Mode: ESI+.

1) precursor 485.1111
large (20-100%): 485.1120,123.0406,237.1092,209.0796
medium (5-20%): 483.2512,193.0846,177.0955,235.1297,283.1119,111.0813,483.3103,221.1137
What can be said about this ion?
Best ion formula, uncertain: C23H21F3N2NaO3S+. This ion alone may not settle the call. (p = 0.89). Observed at 7.7 min.
Fragment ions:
485.1120 = C23H21F3N2NaO3S+ (precursor)
221.1137 = C14H15F2+
209.0796 = C12H14FS+
111.0813 = C7H11O+

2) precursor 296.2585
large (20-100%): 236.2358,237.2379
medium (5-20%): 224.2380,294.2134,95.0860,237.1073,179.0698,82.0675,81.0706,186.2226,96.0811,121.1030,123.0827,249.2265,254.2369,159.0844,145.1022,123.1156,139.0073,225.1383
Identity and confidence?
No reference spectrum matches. Formula: undetermined. By mass alone: 96.0811 C6H10N+, 95.0860 C7H11+. Observed at 6.3 min.

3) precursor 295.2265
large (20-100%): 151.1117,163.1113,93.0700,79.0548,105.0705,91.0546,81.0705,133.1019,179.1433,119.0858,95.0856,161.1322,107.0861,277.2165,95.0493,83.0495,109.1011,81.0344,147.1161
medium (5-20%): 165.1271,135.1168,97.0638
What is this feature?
C18H31O3+; most likely C18H30O3 as [M+H]+. No structure assigned. (p = 0.81). Observed at 6.7 min.
Fragment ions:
277.2165 = C18H29O2+
179.1433 = C12H19O+
165.1271 = C11H17O+
163.1113 = C11H15O+
161.1322 = C12H17+
151.1117 = C10H15O+
147.1161 = C11H15+
135.1168 = C10H15+
133.1019 = C10H13+
119.0858 = C9H11+
109.1011 = C8H13+
107.0861 = C8H11+
105.0705 = C8H9+
95.0856 = C7H11+
95.0493 = C6H7O+
93.0700 = C7H9+
91.0546 = C7H7+
83.0495 = C5H7O+
81.0705 = C6H9+
81.0344 = C5H5O+
79.0548 = C6H7+

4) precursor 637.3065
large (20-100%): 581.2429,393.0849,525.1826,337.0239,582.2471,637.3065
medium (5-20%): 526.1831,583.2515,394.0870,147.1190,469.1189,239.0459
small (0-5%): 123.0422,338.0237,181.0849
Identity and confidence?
Best ion formula, uncertain: C33H51O8P2+. Observed at 8.2 min.

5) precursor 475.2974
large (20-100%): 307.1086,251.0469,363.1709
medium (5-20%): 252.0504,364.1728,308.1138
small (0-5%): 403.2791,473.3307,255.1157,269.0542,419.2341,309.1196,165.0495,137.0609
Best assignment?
C28H44O4P+; most likely C28H43O4P as [M+H]+. No structure assigned. Likely class: Organic phosphoric acids and derivatives. (p = 0.89). Observed at 8.1 min.
Fragment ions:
363.1709 = C20H28O4P+
307.1086 = C16H20O4P+
251.0469 = C12H12O4P+
Structure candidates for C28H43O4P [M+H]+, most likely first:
bis(2,4-ditert-butylphenyl) hydrogen phosphate, CC(C)(C)c1ccc(OP(=O)(O)Oc2ccc(C(C)(C)C)cc2C(C)(C)C)c(C(C)(C)C)c1 (30%)
bis(2,6-ditert-butylphenyl) hydrogen phosphate, CC(C)(C)c1cccc(C(C)(C)C)c1OP(=O)(O)Oc1c(C(C)(C)C)cccc1C(C)(C)C (7%)
CC(C)(C)CC(C)(C)c1ccc(OP(=O)(O)Oc2ccc(C(C)(C)CC(C)(C)C)cc2)cc1 (4%)
bis(3,5-ditert-butylphenyl) hydrogen phosphate, CC(C)(C)c1cc(OP(=O)(O)Oc2cc(C(C)(C)C)cc(C(C)(C)C)c2)cc(C(C)(C)C)c1 (3%)
something else (56%)

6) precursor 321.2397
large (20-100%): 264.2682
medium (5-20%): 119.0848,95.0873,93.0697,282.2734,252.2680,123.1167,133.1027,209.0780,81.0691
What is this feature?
Ion formula C18H34NaO3+; adduct and structure open. This ion alone may not settle the call. Some main peaks are unassigned, so the spectrum may be mixed. Observed at 7.1 min.

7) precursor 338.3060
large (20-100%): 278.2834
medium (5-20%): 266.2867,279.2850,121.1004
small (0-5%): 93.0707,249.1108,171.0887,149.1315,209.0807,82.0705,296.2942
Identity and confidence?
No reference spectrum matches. Ranked ion formulas (unconfirmed): C21H40NO2+ 0.81. Top candidate: [M+H]+ of C21H39NO2. Under C21H40NO2+: peaks explained: 278.2834 C19H36N+, 121.1004 C9H13+, 93.0707 C7H9+. Observed at 7.3 min.

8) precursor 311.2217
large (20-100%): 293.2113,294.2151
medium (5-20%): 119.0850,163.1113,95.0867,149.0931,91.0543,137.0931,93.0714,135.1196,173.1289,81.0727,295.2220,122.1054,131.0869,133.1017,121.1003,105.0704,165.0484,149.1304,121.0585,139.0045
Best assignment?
C18H31O4+; most likely C18H30O4 as [M+H]+. No structure assigned. (p = 0.87). Observed at 6.1 min.
Fragment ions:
293.2113 = C18H29O3+
163.1113 = C11H15O+
133.1017 = C10H13+
121.1003 = C9H13+
119.0850 = C9H11+
105.0704 = C8H9+
91.0543 = C7H7+

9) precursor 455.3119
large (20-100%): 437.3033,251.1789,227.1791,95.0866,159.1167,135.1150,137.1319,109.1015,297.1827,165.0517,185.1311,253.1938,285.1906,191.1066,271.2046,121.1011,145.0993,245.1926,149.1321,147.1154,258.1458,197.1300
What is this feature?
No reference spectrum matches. Formula: undetermined. By mass alone: 159.1167 C12H15+, 149.1321 C11H17+, 121.1011 C9H13+, 109.1015 C8H13+. Observed at 6.9 min.

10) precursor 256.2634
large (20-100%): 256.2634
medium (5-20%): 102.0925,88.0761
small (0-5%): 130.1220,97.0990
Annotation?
C16H34NO+; most likely C16H33NO as [M+H]+. No structure assigned. Observed at 7.8 min.

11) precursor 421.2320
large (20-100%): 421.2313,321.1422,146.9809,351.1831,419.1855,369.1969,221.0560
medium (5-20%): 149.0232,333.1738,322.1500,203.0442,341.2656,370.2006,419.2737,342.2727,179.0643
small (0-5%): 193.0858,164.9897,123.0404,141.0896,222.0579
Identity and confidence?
Ion formula C18H39NaO7P+; adduct and structure open. A better scan would help confirm this. Observed at 6.7 min.

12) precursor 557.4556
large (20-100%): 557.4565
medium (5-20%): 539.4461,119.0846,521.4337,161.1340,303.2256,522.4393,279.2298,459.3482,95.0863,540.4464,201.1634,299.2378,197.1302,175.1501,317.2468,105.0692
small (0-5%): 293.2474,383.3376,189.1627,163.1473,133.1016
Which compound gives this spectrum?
Best ion formula, uncertain: C36H61O4+. A better scan would help confirm this. Observed at 6.5 min.

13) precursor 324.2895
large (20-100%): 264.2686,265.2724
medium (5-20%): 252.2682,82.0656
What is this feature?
Probably Cer 20:1;O2, C20H39NO3, as [M+H-H2O]+. (p = 0.74). Observed at 6.9 min.
Fragment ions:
264.2686 = C18H34N+
252.2682 = C17H34N+
82.0656 = C5H8N+

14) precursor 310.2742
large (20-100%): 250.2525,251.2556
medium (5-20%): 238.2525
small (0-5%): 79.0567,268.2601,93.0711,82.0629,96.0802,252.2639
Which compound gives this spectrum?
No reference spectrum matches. Ranked ion formulas (unconfirmed): C19H36NO2+ 0.55. Under C19H36NO2+: assigned ions: 250.2525 C17H32N+, 238.2525 C16H32N+. Losses from the precursor: C2H4O2 to 250.2525. Observed at 6.7 min.

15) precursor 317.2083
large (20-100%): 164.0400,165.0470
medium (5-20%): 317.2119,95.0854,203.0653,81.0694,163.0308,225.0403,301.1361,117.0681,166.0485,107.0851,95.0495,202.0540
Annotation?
Best ion formula, uncertain: C18H30NaO3+. A better scan would help confirm this. Some main peaks are unassigned, so the spectrum may be mixed. Observed at 6.7 min.

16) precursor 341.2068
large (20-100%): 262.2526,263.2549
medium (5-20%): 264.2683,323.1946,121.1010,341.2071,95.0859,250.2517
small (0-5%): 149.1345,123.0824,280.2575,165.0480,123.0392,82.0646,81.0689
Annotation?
Best ion formula, uncertain: C17H29N2O5+. The call may need more than this one scan. Some main peaks are unassigned, so the spectrum may be mixed. Observed at 6.5 min.

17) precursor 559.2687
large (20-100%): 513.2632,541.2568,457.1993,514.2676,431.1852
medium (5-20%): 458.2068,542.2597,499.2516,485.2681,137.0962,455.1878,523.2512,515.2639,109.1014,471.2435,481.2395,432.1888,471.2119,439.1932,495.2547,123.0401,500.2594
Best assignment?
Best ion formula, uncertain: C34H39O7+. (p = 0.53). Observed at 7.5 min.
Fragment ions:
541.2568 = C34H37O6+
513.2632 = C33H37O5+
495.2547 = C33H35O4+
485.2681 = C32H37O4+
431.1852 = C27H27O5+
137.0962 = C9H13O+
109.1014 = C8H13+
Structure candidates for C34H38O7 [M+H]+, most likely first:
CC1(C)CCCC2(C)C3=CC(=O)C(=O)C(=C4C(=O)C5C(C)(C)CCCC5(C)c5cc(O)c(O)cc54)C3=C(O)C(O)=C12 (22%)
CC(=O)C1=C(O)C2(O)C(=O)C3=C(O)c4c(O)ccc(-c5ccc(C(C)C)cc5)c4CC3(C)CC2(C)C(C(C)C)C1=O (6%)
something else (72%)

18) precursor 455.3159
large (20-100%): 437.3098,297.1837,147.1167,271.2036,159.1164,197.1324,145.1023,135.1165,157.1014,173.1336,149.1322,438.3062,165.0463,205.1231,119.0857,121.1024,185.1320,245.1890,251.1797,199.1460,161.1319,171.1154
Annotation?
Best ion formula, uncertain: C29H43O4+. Observed at 6.3 min.

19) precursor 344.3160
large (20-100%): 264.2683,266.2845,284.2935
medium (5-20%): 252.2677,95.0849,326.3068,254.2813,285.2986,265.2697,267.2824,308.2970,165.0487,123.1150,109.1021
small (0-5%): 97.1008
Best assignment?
A weak lead: Cer 20:0;O2, C20H41NO3, [M+H]+. (p = 0.67). Observed at 7.2 min.
Fragment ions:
266.2845 = C18H36N+
264.2683 = C18H34N+
109.1021 = C8H13+
97.1008 = C7H13+
95.0849 = C7H11+

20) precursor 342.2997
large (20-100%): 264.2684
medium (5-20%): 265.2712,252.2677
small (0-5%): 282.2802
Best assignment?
Probably Cer 20:1;O2, C20H39NO3, as [M+H]+. (p = 0.78). Observed at 7.0 min.
Fragment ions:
264.2684 = C18H34N+
252.2677 = C17H34N+

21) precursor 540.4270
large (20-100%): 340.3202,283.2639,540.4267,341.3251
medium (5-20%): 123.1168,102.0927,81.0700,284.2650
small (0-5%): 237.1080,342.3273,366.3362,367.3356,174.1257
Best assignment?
C31H58NO6+; most likely C31H57NO6 as [M+H]+. No structure assigned. Likely class: Fatty Acyls. (p = 0.80). Observed at 7.4 min.
Fragment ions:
540.4267 = C31H58NO6+ (precursor)
366.3362 = C23H44NO2+
340.3202 = C21H42NO2+
283.2639 = C18H35O2+
123.1168 = C9H15+
81.0700 = C6H9+
Structure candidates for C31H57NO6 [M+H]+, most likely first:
CCCCCCCCCCCCCCCC(=O)OCCN1C(C)(C)CC(OC(=O)CCC(=O)O)CC1(C)C (in silico) (23%)
something else (77%)

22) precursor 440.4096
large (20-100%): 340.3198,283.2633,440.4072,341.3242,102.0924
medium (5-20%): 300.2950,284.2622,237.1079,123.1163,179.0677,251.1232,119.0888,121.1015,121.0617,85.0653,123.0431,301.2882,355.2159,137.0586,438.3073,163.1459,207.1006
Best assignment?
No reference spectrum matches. Formula: undetermined. By mass alone: 123.1163 C9H15+, 121.1015 C9H13+, 85.0653 C5H9O+. Observed at 7.3 min.

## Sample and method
Organism or sample type: Rhinoceros unicornis
Mass spectrometer: maXis
Preparation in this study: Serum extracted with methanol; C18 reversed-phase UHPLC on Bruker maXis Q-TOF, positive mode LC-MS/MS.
Extract: methanol
Treatment: digested
Material: serum
Title: SD Zoo - Rhino serum - 2020
